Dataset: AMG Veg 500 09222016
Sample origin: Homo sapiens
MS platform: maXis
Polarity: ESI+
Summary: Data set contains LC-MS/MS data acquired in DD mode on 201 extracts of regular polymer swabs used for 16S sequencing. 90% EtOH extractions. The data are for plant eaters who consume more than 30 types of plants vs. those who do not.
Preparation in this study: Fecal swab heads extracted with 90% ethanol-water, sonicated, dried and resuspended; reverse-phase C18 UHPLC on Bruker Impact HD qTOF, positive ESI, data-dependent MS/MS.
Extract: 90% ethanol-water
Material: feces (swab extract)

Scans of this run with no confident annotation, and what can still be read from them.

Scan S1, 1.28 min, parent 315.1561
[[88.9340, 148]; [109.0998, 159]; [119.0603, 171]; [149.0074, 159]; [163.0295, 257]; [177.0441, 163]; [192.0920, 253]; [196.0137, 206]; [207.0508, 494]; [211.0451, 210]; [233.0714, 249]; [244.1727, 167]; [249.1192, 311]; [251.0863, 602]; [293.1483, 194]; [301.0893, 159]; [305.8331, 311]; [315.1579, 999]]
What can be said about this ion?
Unknown.

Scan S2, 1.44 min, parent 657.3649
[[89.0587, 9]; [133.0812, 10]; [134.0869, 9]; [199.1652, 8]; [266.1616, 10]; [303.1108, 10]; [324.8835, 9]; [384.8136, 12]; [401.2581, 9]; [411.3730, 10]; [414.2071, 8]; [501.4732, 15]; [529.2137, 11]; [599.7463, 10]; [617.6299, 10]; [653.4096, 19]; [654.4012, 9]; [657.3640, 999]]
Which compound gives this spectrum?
The ion is C28H58NaO15+. Another ion of the same compound would help confirm this.

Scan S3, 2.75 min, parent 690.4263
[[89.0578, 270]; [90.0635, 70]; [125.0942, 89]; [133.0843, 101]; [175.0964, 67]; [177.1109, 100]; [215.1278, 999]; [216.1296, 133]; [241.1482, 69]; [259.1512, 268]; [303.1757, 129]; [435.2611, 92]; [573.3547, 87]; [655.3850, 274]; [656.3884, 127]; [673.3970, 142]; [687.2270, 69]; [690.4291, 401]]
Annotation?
Precursor loses NH3 to 673.3970, H2O + NH3 to 655.3850.

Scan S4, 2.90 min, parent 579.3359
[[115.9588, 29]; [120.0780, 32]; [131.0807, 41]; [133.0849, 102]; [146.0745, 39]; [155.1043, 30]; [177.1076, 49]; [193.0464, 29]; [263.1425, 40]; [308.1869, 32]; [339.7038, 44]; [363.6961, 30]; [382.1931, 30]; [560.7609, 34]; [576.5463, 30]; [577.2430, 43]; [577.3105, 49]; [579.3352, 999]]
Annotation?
Unassigned.

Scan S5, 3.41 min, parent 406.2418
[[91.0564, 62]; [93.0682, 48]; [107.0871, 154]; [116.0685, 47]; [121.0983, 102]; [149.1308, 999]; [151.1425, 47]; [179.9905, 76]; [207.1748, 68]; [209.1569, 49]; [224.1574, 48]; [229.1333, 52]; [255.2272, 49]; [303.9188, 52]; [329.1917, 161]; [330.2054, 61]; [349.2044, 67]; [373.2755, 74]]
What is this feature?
Tentative composition C19H36NO8+. Another ion of the same compound would help confirm this. Much of the strong signal is not assigned to this ion.

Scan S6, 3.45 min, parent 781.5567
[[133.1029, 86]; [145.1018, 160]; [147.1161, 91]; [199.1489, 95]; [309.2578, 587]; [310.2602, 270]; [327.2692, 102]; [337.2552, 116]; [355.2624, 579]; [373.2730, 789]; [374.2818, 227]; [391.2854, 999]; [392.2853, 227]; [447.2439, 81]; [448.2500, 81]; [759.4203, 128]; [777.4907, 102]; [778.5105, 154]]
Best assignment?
Unassigned.

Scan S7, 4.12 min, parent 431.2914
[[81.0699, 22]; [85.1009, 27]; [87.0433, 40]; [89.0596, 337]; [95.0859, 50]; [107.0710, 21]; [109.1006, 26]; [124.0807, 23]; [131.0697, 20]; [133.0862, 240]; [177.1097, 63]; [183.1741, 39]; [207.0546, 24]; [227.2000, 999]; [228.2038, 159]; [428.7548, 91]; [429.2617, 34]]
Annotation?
No confident match or formula.

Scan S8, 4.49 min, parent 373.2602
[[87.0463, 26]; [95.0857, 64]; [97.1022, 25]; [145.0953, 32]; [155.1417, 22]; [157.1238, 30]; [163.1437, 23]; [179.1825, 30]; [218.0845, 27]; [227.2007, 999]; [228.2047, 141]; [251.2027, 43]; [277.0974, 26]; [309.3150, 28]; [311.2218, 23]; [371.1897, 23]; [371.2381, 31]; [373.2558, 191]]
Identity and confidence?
Precursor loses C6H10O4 to 227.2007.

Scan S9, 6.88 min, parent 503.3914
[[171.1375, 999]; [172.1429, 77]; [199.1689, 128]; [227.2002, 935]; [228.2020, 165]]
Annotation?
[M+H]+ of C28H54O7; a weak lead is CCCCCCCCCCCC(=O)OCCOCCOCCOCCOC(=O)CCCCCCC or something close to it. Estimated probability 0.67.
Possible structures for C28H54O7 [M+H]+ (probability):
- 0.67 CCCCCCCCCCCC(=O)OCCOCCOCCOCCOC(=O)CCCCCCC
- 0.33 not listed
Peak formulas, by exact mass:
- 171.1375 C10H19O2+
- 199.1689 C12H23O2+
- 227.2002 C14H27O2+

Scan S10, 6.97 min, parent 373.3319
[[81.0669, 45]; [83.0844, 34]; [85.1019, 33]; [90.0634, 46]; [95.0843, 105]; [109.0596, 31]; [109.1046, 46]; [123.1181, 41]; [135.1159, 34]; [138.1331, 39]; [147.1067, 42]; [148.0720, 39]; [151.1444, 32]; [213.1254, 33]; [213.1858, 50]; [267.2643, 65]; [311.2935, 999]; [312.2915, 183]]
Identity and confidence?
Candidate ion formulas, none certain: C22H45O4+, score 0.46.

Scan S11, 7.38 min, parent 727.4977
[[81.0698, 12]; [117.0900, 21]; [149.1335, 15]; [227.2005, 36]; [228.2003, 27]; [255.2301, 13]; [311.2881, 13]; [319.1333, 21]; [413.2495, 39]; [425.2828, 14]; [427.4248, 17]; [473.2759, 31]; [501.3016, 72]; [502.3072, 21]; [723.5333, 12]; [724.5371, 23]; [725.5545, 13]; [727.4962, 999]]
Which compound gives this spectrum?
Unassigned.

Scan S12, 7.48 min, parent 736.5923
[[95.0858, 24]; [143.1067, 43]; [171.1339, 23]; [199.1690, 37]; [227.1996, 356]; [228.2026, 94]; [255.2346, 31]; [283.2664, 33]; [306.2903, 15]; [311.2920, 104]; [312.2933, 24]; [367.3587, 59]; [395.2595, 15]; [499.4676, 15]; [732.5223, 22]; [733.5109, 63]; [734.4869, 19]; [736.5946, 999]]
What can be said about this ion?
No annotation.

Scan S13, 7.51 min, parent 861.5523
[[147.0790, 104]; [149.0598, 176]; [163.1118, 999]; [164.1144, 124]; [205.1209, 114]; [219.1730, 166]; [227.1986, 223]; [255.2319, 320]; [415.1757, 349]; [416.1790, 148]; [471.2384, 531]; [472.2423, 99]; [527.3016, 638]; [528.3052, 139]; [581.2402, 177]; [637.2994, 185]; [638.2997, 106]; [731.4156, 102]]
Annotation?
Unknown.

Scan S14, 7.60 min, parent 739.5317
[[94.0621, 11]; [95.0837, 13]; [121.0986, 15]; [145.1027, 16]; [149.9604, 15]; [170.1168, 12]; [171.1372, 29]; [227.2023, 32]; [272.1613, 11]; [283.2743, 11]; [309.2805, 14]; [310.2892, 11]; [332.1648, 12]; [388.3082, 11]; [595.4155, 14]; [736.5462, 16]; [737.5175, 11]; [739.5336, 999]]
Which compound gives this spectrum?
Not annotated.

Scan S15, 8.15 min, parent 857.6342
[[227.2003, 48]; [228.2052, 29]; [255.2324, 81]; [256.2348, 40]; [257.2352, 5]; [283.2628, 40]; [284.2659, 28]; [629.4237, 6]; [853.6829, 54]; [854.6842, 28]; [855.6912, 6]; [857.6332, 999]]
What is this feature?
[M+Na]+ of C46H90O12; a weak lead is CCCCCCCCCCCCCCCC(=O)OCCOCCOCCOCCOCCOCCOCCOCCOCCOC(=O)CCCCCCCCCCC or something close to it.
